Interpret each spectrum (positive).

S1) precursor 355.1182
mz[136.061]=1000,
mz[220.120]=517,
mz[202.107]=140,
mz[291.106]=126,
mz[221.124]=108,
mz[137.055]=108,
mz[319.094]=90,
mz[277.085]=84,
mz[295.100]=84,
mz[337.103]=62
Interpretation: Ion formula C20H19O6+; adduct and structure open. A better scan would help confirm this. Much of the strong signal is not assigned to this ion. tR 1.5 min.

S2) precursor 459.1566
mz[459.154]=1000 "C26H23N2O6+ (precursor)",
mz[457.140]=278,
mz[442.130]=125 "C26H20NO6+ loss of NH3",
mz[384.094]=108,
mz[400.115]=107 "C24H18NO5+ loss of C2H5NO",
mz[283.149]=102 "C22H19+",
mz[382.115]=65,
mz[385.086]=56 "C22H13N2O5+ loss of C4H10O",
mz[424.112]=48,
mz[372.120]=46 "C23H18NO4+ loss of C3H5NO2"
Interpretation: Best ion formula, uncertain: C26H23N2O6+. Confidence 0.51. tR 1.6 min.

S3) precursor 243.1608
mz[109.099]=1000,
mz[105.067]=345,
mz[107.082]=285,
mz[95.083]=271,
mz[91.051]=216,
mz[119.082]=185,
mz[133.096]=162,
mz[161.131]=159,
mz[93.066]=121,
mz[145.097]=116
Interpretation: Best ion formula, uncertain: C13H23O4+. Much of the strong signal is not assigned to this ion. tR 1.6 min.

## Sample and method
Species: Streptomyces sp. QL37
MS platform: microTOF LC
Preparation in this study: Culture extracts diluted 1:10 and analysed by microTOF LC-MS; media controls diluted 1:10 or 1:100.
This injection: medium: minimal medium (MM); genotype: overexpression of lugOII under ermE promoter
Dataset: Streptomyces species QL37 standards
